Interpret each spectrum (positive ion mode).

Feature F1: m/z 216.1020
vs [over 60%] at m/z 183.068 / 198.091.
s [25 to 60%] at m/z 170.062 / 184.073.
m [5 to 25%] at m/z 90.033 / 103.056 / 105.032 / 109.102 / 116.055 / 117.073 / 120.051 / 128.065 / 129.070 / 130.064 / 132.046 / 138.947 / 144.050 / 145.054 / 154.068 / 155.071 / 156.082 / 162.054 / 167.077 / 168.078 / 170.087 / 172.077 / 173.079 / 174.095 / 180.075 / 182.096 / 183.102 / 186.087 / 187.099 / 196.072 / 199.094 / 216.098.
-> Mass differences fit H2O to 198.091. By mass alone: 156.082 C11H10N+, 129.070 C10H9+, 109.102 C8H13+. Observed at 237 s.

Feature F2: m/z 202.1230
vs [over 60%] at m/z 159.067.
s [25 to 60%] at m/z 130.066 [C9H8N+ loss of C4H8O].
m [5 to 25%] at m/z 76.083 / 91.052 / 92.045 / 102.117 / 103.057 / 107.083 / 118.084 / 120.049 / 121.044 / 128.057 / 131.065 / 132.082 / 142.051 / 143.074 / 144.045 [C9H6NO+ loss of C4H10] / 148.050 / 156.112 / 158.059 [C10H8NO+ loss of C3H8] / 160.073 / 161.082 / 167.074 / 167.991 / 168.096 / 170.056 / 172.075 [C11H10NO+ loss of C2H6] / 173.078 / 183.065 / 184.076 / 185.076 / 186.089 / 200.110.
w [up to 5%] at m/z 168.078 / 172.102 / 174.071.
-> C13H16NO+; most likely C13H15NO as [M+H]+. No structure assigned. Observed at 239 s.

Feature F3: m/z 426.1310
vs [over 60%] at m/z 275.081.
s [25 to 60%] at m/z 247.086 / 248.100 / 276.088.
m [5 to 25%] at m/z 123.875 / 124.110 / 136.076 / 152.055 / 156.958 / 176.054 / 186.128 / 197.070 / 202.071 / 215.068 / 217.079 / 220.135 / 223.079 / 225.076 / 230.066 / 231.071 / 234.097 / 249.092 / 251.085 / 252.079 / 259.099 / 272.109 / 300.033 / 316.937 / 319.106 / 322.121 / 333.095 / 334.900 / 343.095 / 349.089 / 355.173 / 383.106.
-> Ranked ion formulas (unconfirmed): C22H24N3O2S2+ 0.15. Observed at 240 s.

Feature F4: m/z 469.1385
vs [over 60%] at m/z 246.064 [C13H9N3NaO+].
s [25 to 60%] at m/z 247.069.
m [5 to 25%] at m/z 129.068 / 157.112 / 159.067 [C8H7N4+] / 174.171 / 177.069 / 191.187 / 195.110 / 201.137 / 202.037 / 226.083 / 234.045 / 238.129 / 239.090 / 243.109 / 246.103 [C16H12N3+] / 260.217 / 263.153 / 264.075 / 274.067 / 274.972 / 295.065 / 329.206 / 330.036 / 338.011 / 340.889 / 349.108 / 358.030 / 371.205 / 396.980 / 408.035 / 413.251.
w [up to 5%] at m/z 175.119 / 225.103 [C14H13N2O+] / 324.180.
-> C26H18N6NaO2+; most likely C13H9N3O as [2M+Na]+. No structure assigned. This ion alone may not settle the call. Observed at 257 s.

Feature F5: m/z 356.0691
vs [over 60%] at m/z 207.056 [C13H7N2O+].
s [25 to 60%] at m/z 179.057 / 219.023 [C10H7N2O2S+] / 225.070 / 253.045 / 273.056.
m [5 to 25%] at m/z 48.044 [CH6NO+] / 123.120 / 159.022 / 168.032 / 173.102 / 185.072 [C11H9N2O+] / 208.059 / 211.090 / 215.069 / 219.054 / 226.064 / 227.073 / 237.031 / 241.031 [C14H9O2S+] / 251.014 / 254.059 / 255.041 [C13H7N2O4+] / 260.044 / 262.050 / 263.034 / 264.018 / 270.024 / 274.056 / 275.056 / 282.018 / 287.105 / 299.035 / 316.955 / 317.043 / 318.047.
-> Ion formula probably C17H14N3O4S+. Observed at 289 s.
Chance of each structure for C17H13N3O4S [M+H]+: O=C(O)CNC(=O)CSC(=O)c1cccc2nc3ccccc3nc12 (in silico), p=0.20; not listed, p=0.80

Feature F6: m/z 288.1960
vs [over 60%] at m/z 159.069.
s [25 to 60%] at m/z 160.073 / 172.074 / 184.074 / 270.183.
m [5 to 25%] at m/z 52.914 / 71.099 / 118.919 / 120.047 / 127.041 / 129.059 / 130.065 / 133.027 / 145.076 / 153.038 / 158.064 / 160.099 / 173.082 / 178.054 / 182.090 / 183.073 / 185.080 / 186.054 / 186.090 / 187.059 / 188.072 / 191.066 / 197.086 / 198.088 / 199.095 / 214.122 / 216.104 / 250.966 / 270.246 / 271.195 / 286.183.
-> Ranked ion formulas (unconfirmed): C18H26NO2+ 0.89. The first would be C18H25NO2 as [M+H]+. If C18H26NO2+: main product ions: 270.183 C18H24NO+, 214.122 C14H16NO+, 188.072 C11H10NO2+, 186.090 C12H12NO+, 172.074 C11H10NO+, 133.027 C8H5O2+, 130.065 C9H8N+. Observed at 314 s.

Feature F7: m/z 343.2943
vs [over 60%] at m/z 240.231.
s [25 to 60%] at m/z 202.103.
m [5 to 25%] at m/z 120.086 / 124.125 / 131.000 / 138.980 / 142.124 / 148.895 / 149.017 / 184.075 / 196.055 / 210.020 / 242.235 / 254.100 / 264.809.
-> The ion is C19H39N2O3+. Observed at 327 s.

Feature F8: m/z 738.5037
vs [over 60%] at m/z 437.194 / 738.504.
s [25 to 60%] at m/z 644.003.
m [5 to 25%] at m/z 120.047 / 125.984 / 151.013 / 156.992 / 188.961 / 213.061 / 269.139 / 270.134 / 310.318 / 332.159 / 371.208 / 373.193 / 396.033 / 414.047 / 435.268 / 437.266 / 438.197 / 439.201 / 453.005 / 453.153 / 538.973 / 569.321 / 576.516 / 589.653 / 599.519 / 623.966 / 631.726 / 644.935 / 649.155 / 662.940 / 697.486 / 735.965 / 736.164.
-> Ion formula probably C41H73NO8P+. This scan alone may not settle the call. Observed at 369 s.

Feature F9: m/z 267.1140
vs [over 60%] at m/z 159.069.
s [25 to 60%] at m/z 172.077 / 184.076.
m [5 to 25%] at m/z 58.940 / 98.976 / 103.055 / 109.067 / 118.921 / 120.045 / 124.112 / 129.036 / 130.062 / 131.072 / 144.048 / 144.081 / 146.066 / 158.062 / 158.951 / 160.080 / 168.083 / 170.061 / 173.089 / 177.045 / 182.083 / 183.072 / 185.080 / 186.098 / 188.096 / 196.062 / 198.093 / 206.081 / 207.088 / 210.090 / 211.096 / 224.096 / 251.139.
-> Ranked ion formulas (unconfirmed): C16H15N2O2+ 0.52. The first would be C16H14N2O2 as [M+H]+. If C16H15N2O2+: assigned ions: 210.090 C14H12NO+, 198.093 C13H12NO+, 184.076 C12H10NO+, 172.077 C11H10NO+, 170.061 C11H8NO+, 144.081 C10H10N+, 120.045 C7H6NO+, 103.055 C8H7+. Observed at 369 s.

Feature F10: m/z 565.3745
vs [over 60%] at m/z 294.182 [C18H25NNaO+].
m [5 to 25%] at m/z 100.947 / 145.099 / 158.028 / 210.028 / 213.041 / 217.072 [C13H10N2Na+] / 241.098 / 249.111 / 252.079 [C17H11NNa+] / 266.897 / 268.959 / 272.203 [C18H26NO+] / 275.206 / 276.179 / 280.284 / 283.120 [C18H16N2Na+] / 292.166 [C18H23NNaO+] / 295.187 / 295.717 / 298.241 / 310.188 / 312.186 / 325.056 / 330.834 / 421.053 / 426.406 / 452.214 / 452.362 / 455.301 [C29H40N2NaO+] / 489.219 / 501.911 / 503.413 / 509.797 / 529.270 / 565.377 [C36H50N2NaO2+ precursor].
-> Ion formula probably C36H50N2NaO2+. This ion alone may not settle the call. Observed at 375 s.

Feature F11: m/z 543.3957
vs [over 60%] at m/z 272.201 [C18H26NO+].
s [25 to 60%] at m/z 273.203 / 288.193.
m [5 to 25%] at m/z 119.084 / 148.118 / 163.065 / 173.094 / 207.177 / 238.942 / 240.164 / 247.098 / 260.162 / 269.916 / 270.183 / 270.242 [C16H32NO2+] / 271.161 / 271.197 / 272.279 / 274.201 / 274.824 / 274.965 / 289.197 / 308.758 / 312.940 / 332.960 / 359.072 / 375.202 / 391.115 / 393.225 / 405.128 / 414.868 / 429.136 / 435.070 / 503.333 / 506.723 / 507.046.
-> Ion formula probably C36H51N2O2+. This scan alone may not settle the call. Observed at 379 s.

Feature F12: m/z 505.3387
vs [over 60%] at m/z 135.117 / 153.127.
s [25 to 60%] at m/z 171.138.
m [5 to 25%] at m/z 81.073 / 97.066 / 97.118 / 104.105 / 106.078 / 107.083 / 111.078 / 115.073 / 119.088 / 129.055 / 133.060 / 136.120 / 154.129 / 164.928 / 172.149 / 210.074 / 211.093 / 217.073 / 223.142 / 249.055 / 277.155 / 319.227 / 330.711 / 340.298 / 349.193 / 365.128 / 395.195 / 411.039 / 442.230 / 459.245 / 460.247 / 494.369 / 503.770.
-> Likely Rha-C10-C10, CCCCCCCC(CC(=O)O)OC(=O)CC(CCCCCCC)OC1OC(C)C(O)C(O)C1O or a close isomer (C26H48O9, [M+H]+). Some main peaks are unassigned, so the spectrum may be mixed. Observed at 413 s.

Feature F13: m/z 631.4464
vs [over 60%] at m/z 316.225 [C20H30NO2+].
m [5 to 25%] at m/z 133.009 / 151.094 / 159.006 / 166.166 / 204.184 / 247.073 [C12H11N2O4+] / 254.138 [C13H20NO4+] / 256.163 / 256.883 / 260.165 [C16H22NO2+] / 285.265 / 306.830 / 317.229 / 318.236 / 330.329 / 349.037 / 373.225 / 424.082 / 425.405 / 429.268 / 452.849 / 474.190 / 501.065 / 502.102 / 524.261 / 533.239 / 573.251 / 601.251 / 613.415.
w [up to 5%] at m/z 395.017.
-> Ion formula probably C40H59N2O4+. This ion alone may not settle the call. Observed at 424 s.

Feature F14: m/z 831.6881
vs [over 60%] at m/z 184.073 [C5H15NO4P+].
s [25 to 60%] at m/z 185.077.
m [5 to 25%] at m/z 86.097 [C5H12N+] / 131.072 / 183.875 / 209.114 / 242.285 [C16H36N+] / 301.032 / 336.783 / 385.862 / 395.938 / 461.144 / 475.208 / 503.293 / 575.505 / 577.524 [C37H69O4+] / 588.120 / 616.822 / 629.376 / 631.003 / 631.562 / 631.632 / 641.034 / 647.584 / 687.615 / 688.633 / 689.657 / 690.659 / 715.648 / 719.455 / 736.494 / 764.094 / 791.547 / 817.732 / 827.396 / 829.501.
-> Tentatively the lipid SM 42:1;O3 (C47H95N2O7P, [M+H]+). This scan alone may not settle the call. Observed at 432 s.

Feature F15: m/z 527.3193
vs [over 60%] at m/z 211.130 [C10H20NaO3+] / 357.187 [C16H30NaO7+] / 527.320 [C26H48NaO9+ precursor].
s [25 to 60%] at m/z 358.196 / 381.260 [C20H38NaO5+].
m [5 to 25%] at m/z 89.062 / 115.077 / 124.940 / 130.089 / 154.132 / 159.900 / 166.062 / 167.982 / 169.048 [C6H10NaO4+] / 184.073 / 185.995 / 187.057 [C6H12NaO5+] / 187.127 / 197.123 / 203.024 / 205.131 / 212.135 / 235.123 / 254.284 / 283.255 / 284.853 / 287.115 [C13H19O7+] / 301.136 / 339.178 [C16H28NaO6+] / 353.258 / 366.299 / 368.353 / 382.262 / 388.964 / 465.242 / 525.369.
-> Likely Rha-C10-C10, CCCCCCCC(CC(=O)O)OC(=O)CC(CCCCCCC)OC1OC(C)C(O)C(O)C1O or a close isomer (C26H48O9, [M+Na]+). Class: Fatty Acyls. Observed at 442 s.
Chance of each structure for C26H48O9 [M+Na]+: Rha-C10-C10, CCCCCCCC(CC(=O)O)OC(=O)CC(CCCCCCC)OC1OC(C)C(O)C(O)C1O, p=0.75; not listed, p=0.25

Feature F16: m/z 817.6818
vs [over 60%] at m/z 184.072 [C5H15NO4P+].
m [5 to 25%] at m/z 87.042 / 101.061 [C5H9O2+] / 105.979 / 131.922 / 147.159 / 155.048 [C11H7O+] / 179.023 / 183.215 / 185.082 [C9H13O4+] / 204.087 / 218.936 / 233.155 [C15H21O2+] / 246.186 [C16H24NO+] / 247.242 [C18H31+] / 247.264 / 415.002 / 436.837 / 459.271 / 507.224 / 517.221 / 526.298 / 528.329 / 539.010 / 561.296 / 604.624 / 631.032 / 633.601 / 649.344 / 674.614 / 675.632 / 686.593 / 710.084 / 719.454 / 729.470 / 815.708.
-> Tentatively the lipid PC O-38:2 (C46H90NO7P, [M+NH4]+). Observed at 451 s.

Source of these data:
Source given for the study: Homo sapiens
Mass spectrometer: maXis
Study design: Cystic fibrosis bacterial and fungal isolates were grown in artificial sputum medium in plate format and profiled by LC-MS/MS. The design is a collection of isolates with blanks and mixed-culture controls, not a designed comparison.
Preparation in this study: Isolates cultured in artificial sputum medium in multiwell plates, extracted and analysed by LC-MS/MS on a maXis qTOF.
Material: culture
Medium: artificial sputum medium
Project: CF Strains ASM Media
Keywords: Cystic Fibrosis, isolates, pathogen
